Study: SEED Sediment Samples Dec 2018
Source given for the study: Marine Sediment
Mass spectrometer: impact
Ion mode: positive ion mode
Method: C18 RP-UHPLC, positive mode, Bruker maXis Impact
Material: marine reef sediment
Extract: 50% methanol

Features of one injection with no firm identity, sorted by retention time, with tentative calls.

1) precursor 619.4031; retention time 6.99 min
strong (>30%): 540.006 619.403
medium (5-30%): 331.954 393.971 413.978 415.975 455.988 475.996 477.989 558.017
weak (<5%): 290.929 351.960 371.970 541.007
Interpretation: Tentative composition C30H60NaO11+.

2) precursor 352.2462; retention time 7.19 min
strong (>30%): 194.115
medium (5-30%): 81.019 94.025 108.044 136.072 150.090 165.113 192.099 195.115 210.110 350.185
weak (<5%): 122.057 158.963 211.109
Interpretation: Ion C18H35NNaO4+, likely [M+Na]+ of C18H35NO4; structure open. Confidence 0.75.
Fragment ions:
m/z 210.110 C9H17NNaO3+ (loss of C9H18O)
m/z 194.115 C9H17NNaO2+ (loss of C9H18O2)
m/z 192.099 C9H15NNaO2+ (loss of C9H20O2)
m/z 150.090 C7H13NNaO+
m/z 136.072 C6H11NNaO+
m/z 122.057 C5H9NNaO+
m/z 108.044 C6H6NO+
m/z 94.025 C3H5NNaO+
m/z 81.019 CH5O4+
Structure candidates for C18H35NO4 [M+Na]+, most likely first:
CCCCCCCCC1OOC(CCCCCCCC(N)=O)O1 (in silico): 0.19
something else: 0.81

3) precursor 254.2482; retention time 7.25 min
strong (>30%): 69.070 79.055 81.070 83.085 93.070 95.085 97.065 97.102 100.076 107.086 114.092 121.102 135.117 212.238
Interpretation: Ion C16H32NO+, likely [M+H]+ of C16H31NO; structure open. Likely class: Fatty Acyls. Confidence 0.73.
Fragment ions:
m/z 212.238 C14H30N+ (loss of C2H2O)
m/z 135.117 C10H15+ (loss of C6H17NO)
m/z 121.102 C9H13+ (loss of C7H19NO)
m/z 114.092 C6H12NO+ (loss of C10H20)
m/z 107.086 C8H11+ (loss of C8H21NO)
m/z 100.076 C5H10NO+ (loss of C11H22)
m/z 97.102 C7H13+ (loss of C9H19NO)
m/z 97.065 C6H9O+ (loss of C10H23N)
m/z 95.085 C7H11+ (loss of C9H21NO)
m/z 93.070 C7H9+ (loss of C9H23NO)
m/z 83.085 C6H11+ (loss of C10H21NO)
m/z 81.070 C6H9+ (loss of C10H23NO)
m/z 79.055 C6H7+ (loss of C10H25NO)
m/z 69.070 C5H9+ (loss of C11H23NO)

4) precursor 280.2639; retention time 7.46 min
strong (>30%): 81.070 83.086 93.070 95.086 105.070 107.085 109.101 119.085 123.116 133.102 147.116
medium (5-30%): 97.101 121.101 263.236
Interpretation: A weak lead: FA 18:2 amide, C18H33NO, [M+H]+. Confidence 0.56.
Fragment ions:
m/z 263.236 C18H31O+ (loss of NH3)
m/z 147.116 C11H15+ (loss of C7H19NO)
m/z 133.102 C10H13+ (loss of C8H21NO)
m/z 123.116 C9H15+ (loss of C9H19NO)
m/z 121.101 C9H13+ (loss of C9H21NO)
m/z 119.085 C9H11+ (loss of C9H23NO)
m/z 109.101 C8H13+ (loss of C10H21NO)
m/z 107.085 C8H11+ (loss of C10H23NO)
m/z 105.070 C8H9+ (loss of C10H25NO)
m/z 97.101 C7H13+ (loss of C11H21NO)
m/z 95.086 C7H11+ (loss of C11H23NO)
m/z 93.070 C7H9+ (loss of C11H25NO)
m/z 83.086 C6H11+ (loss of C12H23NO)
m/z 81.070 C6H9+ (loss of C12H25NO)

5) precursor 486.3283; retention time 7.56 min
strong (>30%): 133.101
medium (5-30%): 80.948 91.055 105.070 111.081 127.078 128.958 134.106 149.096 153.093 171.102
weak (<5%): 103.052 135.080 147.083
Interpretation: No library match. No formula scored well. Fragments with one fitting formula: 171.102 C9H15O3+, 149.096 C10H13O+, 133.101 C10H13+, 105.070 C8H9+.

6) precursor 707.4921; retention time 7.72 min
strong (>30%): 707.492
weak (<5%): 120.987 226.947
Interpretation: Tentative composition C35H72NaO12+. This ion alone may not settle the call.

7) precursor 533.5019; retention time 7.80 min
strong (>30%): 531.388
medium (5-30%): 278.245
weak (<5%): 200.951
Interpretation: Tentative composition C32H66N2NaO2+. Much of the strong signal is not assigned to this ion.

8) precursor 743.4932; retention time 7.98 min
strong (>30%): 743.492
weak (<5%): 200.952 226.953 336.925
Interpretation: Ion formula C38H72NaO12+; adduct and structure open. This ion alone may not settle the call.

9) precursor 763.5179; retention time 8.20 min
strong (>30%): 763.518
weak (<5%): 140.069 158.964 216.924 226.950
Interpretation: Tentative composition C38H76NaO13+. A better scan would help confirm this.

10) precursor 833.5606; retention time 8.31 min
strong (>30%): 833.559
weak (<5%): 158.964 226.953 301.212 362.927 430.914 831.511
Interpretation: Tentative composition C42H82NaO14+. This ion alone may not settle the call.

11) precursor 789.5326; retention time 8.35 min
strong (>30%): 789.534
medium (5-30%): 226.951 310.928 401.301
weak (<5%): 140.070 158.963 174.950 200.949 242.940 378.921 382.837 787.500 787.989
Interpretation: Tentative composition C40H78NaO13+. This ion alone may not settle the call.

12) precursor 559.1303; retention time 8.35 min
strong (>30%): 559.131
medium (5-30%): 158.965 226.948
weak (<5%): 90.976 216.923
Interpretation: Reads as siloxane background ion. A better scan would help confirm this. Confidence 0.86.

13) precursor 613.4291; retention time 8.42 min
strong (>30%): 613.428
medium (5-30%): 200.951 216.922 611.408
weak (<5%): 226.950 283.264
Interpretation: Ion formula C32H62NaO9+; adduct and structure open. This ion alone may not settle the call.

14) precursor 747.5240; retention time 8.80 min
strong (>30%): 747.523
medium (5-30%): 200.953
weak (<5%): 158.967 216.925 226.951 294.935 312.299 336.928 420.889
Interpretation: Tentative composition C38H76NaO12+. A better scan would help confirm this.

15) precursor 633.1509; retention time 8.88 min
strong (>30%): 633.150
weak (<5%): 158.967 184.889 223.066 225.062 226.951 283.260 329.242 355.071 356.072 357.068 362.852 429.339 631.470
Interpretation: Tentative composition C33H31Cl2N4O3S+. A better scan would help confirm this. Confidence 0.54.
Fragment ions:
m/z 633.150 C33H31Cl2N4O3S+ (precursor)
m/z 355.071 C15H17Cl2N4O2+
m/z 223.066 C8H16ClN2OS+
Structure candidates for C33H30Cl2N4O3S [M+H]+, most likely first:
Cc1cc(C)c(C2C(C#N)=C(N)N(c3ccc(Cl)c([N+](=O)[O-])c3)C3=C2C(=O)CC(C)(C)C3)cc1CSc1ccc(Cl)cc1: 0.06
Cc1cc(CSc2ccc(Cl)cc2)c(C)c(C2C(C#N)=C(N)N(c3cc([N+](=O)[O-])ccc3Cl)C3=C2C(=O)CC(C)(C)C3)c1: 0.03
Cc1cc(C)c(C2C(C#N)=C(N)N(c3cc([N+](=O)[O-])ccc3Cl)C3=C2C(=O)CC(C)(C)C3)cc1CSc1ccc(Cl)cc1: 0.03
something else: 0.88
